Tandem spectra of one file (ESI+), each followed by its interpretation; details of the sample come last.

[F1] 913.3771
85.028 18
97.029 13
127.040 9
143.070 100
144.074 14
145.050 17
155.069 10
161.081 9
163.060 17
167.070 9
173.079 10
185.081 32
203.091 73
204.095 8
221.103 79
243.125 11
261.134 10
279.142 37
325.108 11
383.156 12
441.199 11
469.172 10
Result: Small ions: 161.081 C7H13O4+, 145.050 C6H9O4+, 143.070 C7H11O3+, 97.029 C5H5O2+, 85.028 C4H5O2+. No formula scored well. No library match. RT = 139 s

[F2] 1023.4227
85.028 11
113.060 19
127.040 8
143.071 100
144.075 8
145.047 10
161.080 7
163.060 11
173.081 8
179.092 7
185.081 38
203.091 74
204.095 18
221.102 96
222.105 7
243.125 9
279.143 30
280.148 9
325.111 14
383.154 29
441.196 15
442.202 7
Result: Small ions: 85.028 C4H5O2+. No formula scored well. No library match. RT = 141 s

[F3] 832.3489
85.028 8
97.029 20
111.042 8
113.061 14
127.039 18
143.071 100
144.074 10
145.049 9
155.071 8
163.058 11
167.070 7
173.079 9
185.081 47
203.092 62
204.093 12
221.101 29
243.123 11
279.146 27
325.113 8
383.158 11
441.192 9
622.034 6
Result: Small ions: 167.070 C9H11O3+, 155.071 C8H11O3+, 127.039 C6H7O3+, 97.029 C5H5O2+, 85.028 C4H5O2+. No formula scored well. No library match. RT = 141 s

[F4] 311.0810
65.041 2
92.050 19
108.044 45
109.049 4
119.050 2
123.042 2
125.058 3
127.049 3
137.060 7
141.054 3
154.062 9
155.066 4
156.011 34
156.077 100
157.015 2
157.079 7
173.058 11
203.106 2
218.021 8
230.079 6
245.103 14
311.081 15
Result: Likely Sulfadimethoxine, COc1cc(NS(=O)(=O)c2ccc(N)cc2)nc(OC)n1 (C12H14N4O4S, [M+H]+). Estimated probability 0.78. RT = 176 s.
Structure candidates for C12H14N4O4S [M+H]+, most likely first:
- Sulfadimethoxine, COc1cc(NS(=O)(=O)c2ccc(N)cc2)nc(OC)n1 0.78
- sulphamoprine, COc1cc(OC)nc(NS(=O)(=O)c2ccc(N)cc2)n1 0.09
- Sulfadoxine, COc1ncnc(NS(=O)(=O)c2ccc(N)cc2)c1OC 0.05
- none of these 0.08
Assigned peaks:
- 92.050: C6H6N+
- 108.044: C6H6NO+
- 137.060: C8H9O2+
- 154.062: C6H8N3O2+
- 156.011: C6H6NO2S+
- 156.077: C6H10N3O2+
- 173.058: C9H7N3O+•
- 245.103: C12H13N4O2+ (loss of H2O2S)
- 311.081: C12H15N4O4S+ precursor

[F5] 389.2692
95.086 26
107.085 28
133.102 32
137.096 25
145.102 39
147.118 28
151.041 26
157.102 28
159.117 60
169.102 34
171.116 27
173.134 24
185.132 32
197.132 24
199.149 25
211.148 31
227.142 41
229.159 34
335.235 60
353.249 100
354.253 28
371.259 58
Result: The ion is C24H37O4+. Class: Steroids and steroid derivatives. Estimated probability 1.00. RT = 190 s.
Assigned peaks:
- 95.086: C7H11+
- 107.085: C8H11+
- 133.102: C10H13+
- 137.096: C9H13O+
- 157.102: C12H13+
- 159.117: C12H15+
- 171.116: C13H15+
- 185.132: C14H17+
- 197.132: C15H17+
- 199.149: C15H19+
- 211.148: C16H19+
- 227.142: C16H19O+
- 229.159: C16H21O+
- 371.259: C24H35O3+ (loss of H2O)

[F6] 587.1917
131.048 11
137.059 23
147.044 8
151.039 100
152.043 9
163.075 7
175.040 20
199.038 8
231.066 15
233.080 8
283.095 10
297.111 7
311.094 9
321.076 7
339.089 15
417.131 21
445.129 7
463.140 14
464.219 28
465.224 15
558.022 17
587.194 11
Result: Tentative composition C33H31O10+. Estimated probability 0.69. RT = 191 s.
Assigned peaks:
- 131.048: C9H7O+
- 137.059: C8H9O2+
- 147.044: C9H7O2+
- 151.039: C8H7O3+
- 163.075: C10H11O2+
- 175.040: C10H7O3+
- 231.066: C13H11O4+
- 321.076: C19H13O5+
- 445.129: C26H21O7+
- 463.140: C26H23O8+
- 587.194: C33H31O10+ precursor

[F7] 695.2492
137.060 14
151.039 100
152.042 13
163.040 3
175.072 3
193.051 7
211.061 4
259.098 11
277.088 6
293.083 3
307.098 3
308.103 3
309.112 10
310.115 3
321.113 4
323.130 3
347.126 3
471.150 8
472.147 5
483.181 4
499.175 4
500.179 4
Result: Formula candidates: C35H44N4O5PS2+ (score 0.34, explains 100%). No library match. RT = 191 s

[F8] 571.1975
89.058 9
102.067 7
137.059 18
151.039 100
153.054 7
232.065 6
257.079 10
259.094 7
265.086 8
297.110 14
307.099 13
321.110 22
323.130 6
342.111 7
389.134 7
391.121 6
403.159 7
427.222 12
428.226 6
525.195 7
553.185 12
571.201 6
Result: No formula scored well. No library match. RT = 194 s

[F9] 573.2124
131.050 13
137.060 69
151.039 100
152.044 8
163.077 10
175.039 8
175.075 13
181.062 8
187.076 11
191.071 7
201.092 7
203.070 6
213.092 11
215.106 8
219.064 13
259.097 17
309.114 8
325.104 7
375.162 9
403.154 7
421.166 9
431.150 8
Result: Tentative composition C33H33O9+. Estimated probability 0.75. RT = 203 s.
Assigned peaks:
- 131.050: C9H7O+
- 137.060: C8H9O2+
- 151.039: C8H7O3+
- 175.039: C10H7O3+
- 175.075: C11H11O2+
- 187.076: C12H11O2+
- 191.071: C11H11O3+
- 201.092: C13H13O2+
- 203.070: C12H11O3+
- 215.106: C14H15O2+
- 259.097: C15H15O4+
- 403.154: C25H23O5+
- 421.166: C25H25O6+
- 431.150: C26H23O6+

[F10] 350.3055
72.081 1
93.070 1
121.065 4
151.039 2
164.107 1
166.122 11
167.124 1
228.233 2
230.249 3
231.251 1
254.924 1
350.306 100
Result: Ion C22H40NO2+, likely [M]+ of C22H40NO2; structure open. Estimated probability 0.89. RT = 205 s.
Structure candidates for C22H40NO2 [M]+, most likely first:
- C[N+](C)(CCCCCCCCCCCCO)CCOc1ccccc1 (in silico) 0.12
- CCCCCCCCCCC(O)C[N+](C)(C)CCOc1ccccc1 (in silico) 0.03
- none of these 0.85
Assigned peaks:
- 72.081: C4H10N+
- 93.070: C7H9+
- 121.065: C8H9O+
- 164.107: C10H14NO+
- 166.122: C10H16NO+
- 228.233: C14H30NO+
- 350.306: C22H40NO2+ precursor

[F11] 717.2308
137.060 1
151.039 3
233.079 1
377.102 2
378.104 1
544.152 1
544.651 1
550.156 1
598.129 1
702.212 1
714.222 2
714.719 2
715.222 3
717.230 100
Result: The ion is C40H38NaO11+. Another ion of the same compound would help confirm this. RT = 208 s

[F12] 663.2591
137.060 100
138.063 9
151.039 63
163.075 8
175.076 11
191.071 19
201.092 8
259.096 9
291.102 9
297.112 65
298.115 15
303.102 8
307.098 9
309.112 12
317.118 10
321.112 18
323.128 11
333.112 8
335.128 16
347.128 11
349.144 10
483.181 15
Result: Tentative composition C40H39O9+. Estimated probability 0.59. RT = 215 s.
Assigned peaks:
- 137.060: C8H9O2+
- 151.039: C8H7O3+
- 163.075: C10H11O2+
- 175.076: C11H11O2+
- 191.071: C11H11O3+
- 201.092: C13H13O2+
- 259.096: C15H15O4+
- 291.102: C19H15O3+
- 297.112: C18H17O4+
- 303.102: C20H15O3+
- 309.112: C19H17O4+
- 317.118: C21H17O3+
- 321.112: C20H17O4+
- 323.128: C20H19O4+
- 333.112: C21H17O4+
- 335.128: C21H19O4+
- 347.128: C22H19O4+
- 349.144: C22H21O4+
- 483.181: C30H27O6+

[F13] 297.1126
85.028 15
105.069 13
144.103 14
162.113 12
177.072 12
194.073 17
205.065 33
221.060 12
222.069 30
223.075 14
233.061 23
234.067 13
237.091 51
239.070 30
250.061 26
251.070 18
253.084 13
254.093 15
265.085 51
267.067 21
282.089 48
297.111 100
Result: Ion C18H17O4+, likely [M+H]+ of C18H16O4; structure open. Estimated probability 0.75. RT = 219 s.
Structure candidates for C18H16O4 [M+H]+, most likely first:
- 5-(4-hydroxy-3-methoxyphenyl)-3-methoxynaphthalen-2-ol, COc1cc(-c2cccc3cc(O)c(OC)cc23)ccc1O 0.37
- Dehydroxymethylailanthoidol, C=Cc1cc(OC)c2oc(-c3ccc(O)c(OC)c3)cc2c1 0.11
- 8-(4-hydroxy-3-methoxyphenyl)-3-methoxynaphthalen-2-ol, COc1cc(-c2cccc3cc(OC)c(O)cc23)ccc1O 0.09
- COc1ccc(C=Cc2cc(OC)c3ccoc3c2)cc1O 0.05
- COc1ccc(C=Cc2cc(OC)c3occc3c2)cc1O 0.05
- none of these 0.33
Assigned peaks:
- 85.028: C4H5O2+
- 194.073: C14H10O+•
- 205.065: C15H9O+ (loss of C3H8O3)
- 221.060: C15H9O2+ (loss of C3H8O2)
- 233.061: C16H9O2+ (loss of C2H8O2)
- 237.091: C16H13O2+ (loss of C2H4O2)
- 239.070: C15H11O3+ (loss of C3H6O)
- 251.070: C16H11O3+ (loss of C2H6O)
- 254.093: C16H14O3+•
- 282.089: C17H14O4+•
- 297.111: C18H17O4+ precursor

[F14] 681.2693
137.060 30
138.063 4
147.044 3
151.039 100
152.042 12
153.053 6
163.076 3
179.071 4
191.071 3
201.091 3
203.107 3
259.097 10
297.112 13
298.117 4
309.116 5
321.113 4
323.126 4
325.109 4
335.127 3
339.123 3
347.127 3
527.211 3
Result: Tentatively Ramonanin B, (rel)-, C=C1C(c2ccc(O)c(OC)c2)OC(c2ccc(O)c(OC)c2)C12CCC1=C(C2)C(c2ccc(O)c(OC)c2)OC1c1ccc(O)c(OC)c1 (C40H40O10, [M+H]+). Estimated probability 0.68. RT = 219 s.
Structure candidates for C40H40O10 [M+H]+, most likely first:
- Ramonanin B, (rel)-, C=C1C(c2ccc(O)c(OC)c2)OC(c2ccc(O)c(OC)c2)C12CCC1=C(C2)C(c2ccc(O)c(OC)c2)OC1c1ccc(O)c(OC)c1 0.68
- none of these 0.32
Assigned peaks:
- 137.060: C8H9O2+
- 151.039: C8H7O3+
- 179.071: C10H11O3+
- 259.097: C15H15O4+
- 297.112: C18H17O4+

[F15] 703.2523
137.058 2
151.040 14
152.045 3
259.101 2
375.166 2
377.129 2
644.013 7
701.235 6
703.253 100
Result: Tentative composition C40H40NaO10+. This scan alone may not settle the call. Estimated probability 0.69. RT = 224 s.
Structure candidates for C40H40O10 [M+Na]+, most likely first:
- Ramonanin B, (rel)-, C=C1C(c2ccc(O)c(OC)c2)OC(c2ccc(O)c(OC)c2)C12CCC1=C(C2)C(c2ccc(O)c(OC)c2)OC1c1ccc(O)c(OC)c1 0.27
- C=C1C(c2ccc(O)c(OC)c2)OC(c2ccc(O)c(OC)c2)C12CCC1=C(C2)C(c2ccc(O)c(CO)c2)OC1c1ccc(O)c(CO)c1 0.03
- none of these 0.70
Assigned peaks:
- 137.058: C6H10NaO2+
- 151.040: C8H7O3+
- 375.166: C17H27O9+
- 703.253: C40H40NaO10+ precursor
